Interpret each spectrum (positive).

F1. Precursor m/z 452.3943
89.060:100
107.070:4 = C4H11O3+
133.086:64
151.097:4 = C6H15O4+
177.112:14
239.149:66 = C10H23O6+
440.440:3
Annotation: [M+NH4]+ of C24H50O6; probably CCCCCCCCCCCCCCOCCOCCOCCOCCOCCO or a near isomer. Likely class: Organooxygen compounds. Retention 7.8 min.
Ranked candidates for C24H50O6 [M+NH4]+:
- CCCCCCCCCCCCCCOCCOCCOCCOCCOCCO, p=75%
- other, p=25%

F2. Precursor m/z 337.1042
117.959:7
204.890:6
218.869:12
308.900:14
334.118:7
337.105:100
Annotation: Best ion formula, uncertain: C18H18NaO5+. This scan alone may not settle the call. Retention 7.8 min.

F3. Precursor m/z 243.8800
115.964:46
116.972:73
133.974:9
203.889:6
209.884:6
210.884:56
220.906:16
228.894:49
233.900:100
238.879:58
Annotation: Likely inorganic or metal-containing ion. Retention 7.7 min.

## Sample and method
Instrument: Q Exactive
Study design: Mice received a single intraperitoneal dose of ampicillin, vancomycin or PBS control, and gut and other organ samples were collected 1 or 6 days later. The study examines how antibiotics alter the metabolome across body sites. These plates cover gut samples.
Run type: blank
Method: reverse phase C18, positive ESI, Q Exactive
Study: ABX 3D Mouse Plates 1-16
